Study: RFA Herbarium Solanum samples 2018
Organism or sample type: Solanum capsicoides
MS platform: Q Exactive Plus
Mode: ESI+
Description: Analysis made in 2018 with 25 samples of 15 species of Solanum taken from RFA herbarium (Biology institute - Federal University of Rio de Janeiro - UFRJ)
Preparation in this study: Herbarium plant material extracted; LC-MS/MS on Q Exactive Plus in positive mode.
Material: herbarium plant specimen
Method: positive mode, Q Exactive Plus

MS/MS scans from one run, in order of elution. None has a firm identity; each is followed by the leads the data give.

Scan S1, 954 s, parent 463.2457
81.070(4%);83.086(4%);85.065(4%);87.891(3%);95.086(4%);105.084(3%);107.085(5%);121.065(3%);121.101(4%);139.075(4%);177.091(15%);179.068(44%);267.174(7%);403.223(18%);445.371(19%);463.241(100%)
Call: Small ions: 139.075 C8H11O2+, 121.065 C8H9O+, 107.085 C8H11+, 81.070 C6H9+. No formula scored well. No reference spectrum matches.

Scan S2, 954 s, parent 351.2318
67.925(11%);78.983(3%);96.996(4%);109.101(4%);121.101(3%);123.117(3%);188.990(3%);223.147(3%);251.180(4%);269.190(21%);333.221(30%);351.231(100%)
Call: Ion C24H31O2+, likely [M+H]+ of C24H30O2; structure open. Confidence 0.90.
Peak assignments: 351.231 precursor; 333.221 C24H29O+ (loss of H2O); 269.190 C19H25O+ (loss of C5H6O); 251.180 C19H23+; 123.117 C9H15+; 109.101 C8H13+
Structure candidates, most likely first: CC(=Cc1ccc(CO)cc1)c1ccc2c(c1)C(C)(C)C(O)CC2(C)C as [M+H]+: 0.44; CC12CCC(=O)C=C1C1(CC1)CC1C3=CCC4(C)CCC(=O)C34CCC12 as [M+H]+: 0.05; CC12CCC(=O)C=C1C1CC1C1C2CCC2(C)C1C1CC1C21CCC(O)O1 as [M+H-H2O]+: 0.04; none of these: 0.47

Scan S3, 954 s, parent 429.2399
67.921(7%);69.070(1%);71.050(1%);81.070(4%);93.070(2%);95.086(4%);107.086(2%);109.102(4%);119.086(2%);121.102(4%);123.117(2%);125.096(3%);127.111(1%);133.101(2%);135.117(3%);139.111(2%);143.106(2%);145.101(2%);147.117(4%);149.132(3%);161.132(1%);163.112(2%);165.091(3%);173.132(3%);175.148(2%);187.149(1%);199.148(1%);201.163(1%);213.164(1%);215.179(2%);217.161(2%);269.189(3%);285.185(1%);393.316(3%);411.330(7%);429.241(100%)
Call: Ion formula C27H34NaO3+; adduct and structure open. Another ion of the same compound would help confirm this. Confidence 0.98.
Peak assignments: 429.241 precursor; 285.185 C19H25O2+; 269.189 C19H25O+; 215.179 C16H23+; 213.164 C16H21+; 201.163 C15H21+; 199.148 C15H19+; 187.149 C14H19+; 175.148 C13H19+; 173.132 C13H17+; 165.091 C10H13O2+; 163.112 C11H15O+; 161.132 C12H17+; 149.132 C11H17+; 147.117 C11H15+; 145.101 C11H13+; 143.106 C8H15O2+; 139.111 C9H15O+; 135.117 C10H15+; 133.101 C10H13+; 127.111 C8H15O+; 125.096 C8H13O+; 123.117 C9H15+; 119.086 C9H11+; 109.102 C8H13+; 107.086 C8H11+; 95.086 C7H11+; 93.070 C7H9+; 81.070 C6H9+; 71.050 C4H7O+; 69.070 C5H9+

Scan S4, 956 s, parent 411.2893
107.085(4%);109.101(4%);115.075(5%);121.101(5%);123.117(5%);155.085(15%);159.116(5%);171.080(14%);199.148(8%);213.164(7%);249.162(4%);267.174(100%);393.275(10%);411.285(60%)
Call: Tentative formulas, best first: C27H39O3+, score 0.83. Under C27H39O3+: fragments: 267.174 C19H23O+, 213.164 C16H21+, 199.148 C15H19+, 171.080 C12H11O+, 159.116 C12H15+, 155.085 C12H11+, 123.117 C9H15+, 115.075 C6H11O2+, 109.101 C8H13+, 107.085 C8H11+. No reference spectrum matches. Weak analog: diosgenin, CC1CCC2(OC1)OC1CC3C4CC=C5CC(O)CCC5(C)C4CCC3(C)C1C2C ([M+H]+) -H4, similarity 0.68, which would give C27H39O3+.

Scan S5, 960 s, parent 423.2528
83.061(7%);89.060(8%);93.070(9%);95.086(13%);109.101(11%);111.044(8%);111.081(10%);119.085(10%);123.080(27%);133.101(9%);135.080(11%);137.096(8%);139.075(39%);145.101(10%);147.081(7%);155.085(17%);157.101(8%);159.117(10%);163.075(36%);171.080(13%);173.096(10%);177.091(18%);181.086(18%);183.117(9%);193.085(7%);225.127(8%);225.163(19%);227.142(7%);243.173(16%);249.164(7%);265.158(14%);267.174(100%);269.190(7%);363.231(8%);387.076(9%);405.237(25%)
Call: Tentative formulas, best first: C27H35O4+, score 0.87. Under C27H35O4+: main product ions: 363.231 C25H31O2+, 269.190 C19H25O+, 267.174 C19H23O+, 265.158 C19H21O+, 249.164 C19H21+, 227.142 C16H19O+, 225.163 C17H21+, 225.127 C16H17O+, 183.117 C14H15+, 181.086 C10H13O3+, 177.091 C11H13O2+, 173.096 C12H13O+, 171.080 C12H11O+, 163.075 C10H11O2+, 159.117 C12H15+, 157.101 C12H13+, 155.085 C12H11+, 147.081 C10H11O+, 145.101 C11H13+, 139.075 C8H11O2+, 137.096 C9H13O+, 135.080 C9H11O+, 133.101 C10H13+, 123.080 C8H11O+, 119.085 C9H11+, 111.081 C7H11O+, 111.044 C6H7O2+, 109.101 C8H13+, 95.086 C7H11+, 93.070 C7H9+. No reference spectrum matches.

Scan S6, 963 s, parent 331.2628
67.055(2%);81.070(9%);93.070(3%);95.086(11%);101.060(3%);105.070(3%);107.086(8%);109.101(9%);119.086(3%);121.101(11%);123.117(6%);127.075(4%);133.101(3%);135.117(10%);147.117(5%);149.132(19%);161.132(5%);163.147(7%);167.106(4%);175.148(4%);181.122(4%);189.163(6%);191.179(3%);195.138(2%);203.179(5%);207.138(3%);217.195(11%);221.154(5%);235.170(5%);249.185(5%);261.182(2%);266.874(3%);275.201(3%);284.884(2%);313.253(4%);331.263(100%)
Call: A weak lead: FA 22:4;O, C22H36O3, [M+H-H2O]+. Confidence 0.79.
Peak assignments: 331.263 precursor; 313.253 C22H33O+ (loss of H2O); 275.201 C18H27O2+ (loss of C4H8); 249.185 C16H25O2+ (loss of C6H10); 235.170 C15H23O2+ (loss of C7H12); 221.154 C14H21O2+; 217.195 C16H25+; 207.138 C13H19O2+; 203.179 C15H23+; 195.138 C12H19O2+; 191.179 C14H23+; 189.163 C14H21+; 181.122 C11H17O2+; 175.148 C13H19+; 167.106 C10H15O2+; 163.147 C12H19+; 161.132 C12H17+; 149.132 C11H17+; 147.117 C11H15+; 135.117 C10H15+; 133.101 C10H13+; 127.075 C7H11O2+; 123.117 C9H15+; 119.086 C9H11+; 109.101 C8H13+; 107.086 C8H11+; 105.070 C8H9+; 101.060 C5H9O2+; 95.086 C7H11+; 93.070 C7H9+; 81.070 C6H9+; 67.055 C5H7+

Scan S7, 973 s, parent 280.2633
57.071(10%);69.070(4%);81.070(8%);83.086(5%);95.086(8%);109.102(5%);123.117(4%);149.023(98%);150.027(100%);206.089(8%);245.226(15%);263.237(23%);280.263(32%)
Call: Tentative composition C18H34NO+. Some main peaks are unassigned, so the spectrum may be mixed.

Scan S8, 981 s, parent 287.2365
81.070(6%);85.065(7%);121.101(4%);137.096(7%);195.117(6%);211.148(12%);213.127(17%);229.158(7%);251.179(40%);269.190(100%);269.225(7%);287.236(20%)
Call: Tentative composition C20H31O+. Some main peaks are unassigned, so the spectrum may be mixed.

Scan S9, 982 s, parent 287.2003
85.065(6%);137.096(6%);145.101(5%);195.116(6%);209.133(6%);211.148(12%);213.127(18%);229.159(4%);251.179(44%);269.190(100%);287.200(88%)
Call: Ion C19H27O2+, likely [M+H]+ of C19H26O2; structure open. Confidence 0.84.
Peak assignments: 287.200 precursor; 269.190 C19H25O+ (loss of H2O); 251.179 C19H23+ (loss of 2 H2O); 229.159 C16H21O+ (loss of C3H6O); 213.127 C15H17O+ (loss of C4H10O); 211.148 C16H19+ (loss of C3H8O2); 209.133 C16H17+ (loss of C3H10O2); 145.101 C11H13+; 137.096 C9H13O+; 85.065 C5H9O+
Structure candidates for C19H26O2 [M+H]+, most likely first: CC12CCC(O)CC1=CCC1=C2CCC2(C)C(=O)CCC12: 0.35; CC1=C2CC3(C)C(=O)CCC3C3CCC(=O)C(C)(CC1)C23: 0.04; CC12CCC3C(CC=C4CCCC(=O)C43C)C1CCC2=O: 0.04; none of these: 0.57

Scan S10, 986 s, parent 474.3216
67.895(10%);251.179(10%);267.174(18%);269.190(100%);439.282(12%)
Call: Tentative composition C28H44NO5+. Confidence 0.79.
Peak assignments: 269.190 C19H25O+; 267.174 C19H23O+; 251.179 C19H23+

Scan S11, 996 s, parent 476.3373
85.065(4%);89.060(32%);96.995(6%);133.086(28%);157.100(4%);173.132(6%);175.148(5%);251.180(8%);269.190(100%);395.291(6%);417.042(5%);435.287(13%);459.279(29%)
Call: Tentative composition C28H46NO5+. Confidence 0.61.
Peak assignments: 269.190 C19H25O+; 251.180 C19H23+; 175.148 C13H19+; 173.132 C13H17+; 85.065 C5H9O+
Structure candidates for C28H42O5 [M+NH4]+, most likely first: CCCCCCC(=O)OC1C=C2CC(OC(C)=O)CCC2(C)C2CCC3(C)C(=O)CCC3C12: 0.07; CCCCCC(=O)OC1(C(C)=O)CCC2C3CCC4=CC(=O)CCC4(COC)C3CCC21C: 0.05; none of these: 0.88

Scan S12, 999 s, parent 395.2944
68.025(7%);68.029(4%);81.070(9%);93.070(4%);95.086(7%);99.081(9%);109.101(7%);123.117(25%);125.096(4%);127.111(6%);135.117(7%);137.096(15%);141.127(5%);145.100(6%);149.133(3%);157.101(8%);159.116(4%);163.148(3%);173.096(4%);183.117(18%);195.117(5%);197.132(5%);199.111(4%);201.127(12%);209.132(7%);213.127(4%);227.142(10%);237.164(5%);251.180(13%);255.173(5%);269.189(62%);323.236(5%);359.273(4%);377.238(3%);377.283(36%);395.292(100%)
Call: Small ions: 163.148 C12H19+, 149.133 C11H17+, 141.127 C9H17O+, 137.096 C9H13O+, 135.117 C10H15+, 127.111 C8H15O+, 125.096 C8H13O+, 123.117 C9H15+, 109.101 C8H13+, 99.081 C6H11O+, 95.086 C7H11+, 93.070 C7H9+, 81.070 C6H9+, 68.025 C2H2N3+. No formula scored well. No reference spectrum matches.

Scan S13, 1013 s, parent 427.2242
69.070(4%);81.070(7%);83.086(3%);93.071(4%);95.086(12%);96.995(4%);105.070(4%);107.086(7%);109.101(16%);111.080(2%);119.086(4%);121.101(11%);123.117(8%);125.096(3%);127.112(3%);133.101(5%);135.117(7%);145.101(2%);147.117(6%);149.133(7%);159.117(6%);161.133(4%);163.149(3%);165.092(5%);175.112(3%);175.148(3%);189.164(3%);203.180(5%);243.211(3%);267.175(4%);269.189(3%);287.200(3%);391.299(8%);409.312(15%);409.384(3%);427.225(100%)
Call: Small ions: 165.092 C10H13O2+, 163.149 C12H19+, 161.133 C12H17+, 159.117 C12H15+, 149.133 C11H17+, 147.117 C11H15+, 145.101 C11H13+, 135.117 C10H15+, 133.101 C10H13+, 127.112 C8H15O+, 125.096 C8H13O+, 123.117 C9H15+, 119.086 C9H11+, 111.080 C7H11O+, 109.101 C8H13+, 107.086 C8H11+, 105.070 C8H9+, 83.086 C6H11+, 81.070 C6H9+. No formula scored well. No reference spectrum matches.

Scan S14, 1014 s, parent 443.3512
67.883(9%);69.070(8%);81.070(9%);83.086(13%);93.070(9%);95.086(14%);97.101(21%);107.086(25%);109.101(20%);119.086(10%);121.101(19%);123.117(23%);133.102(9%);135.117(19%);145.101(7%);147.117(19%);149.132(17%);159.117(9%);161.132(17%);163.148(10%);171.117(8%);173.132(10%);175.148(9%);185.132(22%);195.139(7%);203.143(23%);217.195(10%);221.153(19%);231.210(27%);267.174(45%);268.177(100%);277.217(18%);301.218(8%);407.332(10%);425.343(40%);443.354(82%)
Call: Tentative composition C29H47O3+. Confidence 0.87.
Peak assignments: 443.354 precursor; 231.210 C17H27+; 221.153 C14H21O2+; 217.195 C16H25+; 203.143 C14H19O+; 185.132 C14H17+; 175.148 C13H19+; 173.132 C13H17+; 171.117 C13H15+; 163.148 C12H19+; 161.132 C12H17+; 159.117 C12H15+; 149.132 C11H17+; 147.117 C11H15+; 145.101 C11H13+; 135.117 C10H15+; 133.102 C10H13+; 123.117 C9H15+; 119.086 C9H11+; 109.101 C8H13+; 107.086 C8H11+; 97.101 C7H13+; 95.086 C7H11+; 93.070 C7H9+; 83.086 C6H11+; 81.070 C6H9+; 69.070 C5H9+

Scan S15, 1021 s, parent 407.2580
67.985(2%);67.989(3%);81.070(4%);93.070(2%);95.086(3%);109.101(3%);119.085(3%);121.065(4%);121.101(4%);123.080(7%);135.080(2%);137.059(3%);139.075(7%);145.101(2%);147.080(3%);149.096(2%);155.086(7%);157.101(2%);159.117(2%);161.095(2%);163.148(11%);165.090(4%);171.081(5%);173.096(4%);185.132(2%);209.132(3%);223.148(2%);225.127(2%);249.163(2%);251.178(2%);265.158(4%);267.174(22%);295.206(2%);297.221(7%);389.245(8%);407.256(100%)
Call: Tentative composition C27H35O3+. Confidence 0.82.
Peak assignments: 407.256 precursor; 297.221 C21H29O+; 295.206 C21H27O+; 267.174 C19H23O+; 265.158 C19H21O+; 249.163 C19H21+; 225.127 C16H17O+; 223.148 C17H19+; 209.132 C16H17+; 185.132 C14H17+; 173.096 C12H13O+; 171.081 C12H11O+; 165.090 C10H13O2+; 163.148 C12H19+; 159.117 C12H15+; 157.101 C12H13+; 155.086 C12H11+; 149.096 C10H13O+; 147.080 C10H11O+; 145.101 C11H13+; 139.075 C8H11O2+; 137.059 C8H9O2+; 135.080 C9H11O+; 123.080 C8H11O+; 121.065 C8H9O+; 119.085 C9H11+; 109.101 C8H13+; 95.086 C7H11+; 93.070 C7H9+; 81.070 C6H9+; 67.989 C3O2+•

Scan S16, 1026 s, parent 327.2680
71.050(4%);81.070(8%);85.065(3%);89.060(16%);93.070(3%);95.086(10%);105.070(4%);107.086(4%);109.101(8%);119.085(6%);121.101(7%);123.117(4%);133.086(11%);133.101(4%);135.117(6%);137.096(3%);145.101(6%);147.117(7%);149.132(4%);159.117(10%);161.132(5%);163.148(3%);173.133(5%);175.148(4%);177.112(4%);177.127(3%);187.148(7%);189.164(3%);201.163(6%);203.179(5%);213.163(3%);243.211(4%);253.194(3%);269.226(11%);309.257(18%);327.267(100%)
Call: Tentative composition C23H35O+. Confidence 0.78.
Peak assignments: 327.267 precursor; 309.257 C23H33+ (loss of H2O); 269.226 C20H29+ (loss of C3H6O); 253.194 C19H25+ (loss of C4H10O); 243.211 C18H27+ (loss of C5H8O); 213.163 C16H21+; 203.179 C15H23+; 201.163 C15H21+; 189.164 C14H21+; 187.148 C14H19+; 177.127 C12H17O+; 175.148 C13H19+; 173.133 C13H17+; 163.148 C12H19+; 161.132 C12H17+; 159.117 C12H15+; 149.132 C11H17+; 147.117 C11H15+; 145.101 C11H13+; 137.096 C9H13O+; 135.117 C10H15+; 133.101 C10H13+; 123.117 C9H15+; 119.085 C9H11+; 109.101 C8H13+; 107.086 C8H11+; 105.070 C8H9+; 95.086 C7H11+; 93.070 C7H9+; 85.065 C5H9O+; 81.070 C6H9+; 71.050 C4H7O+
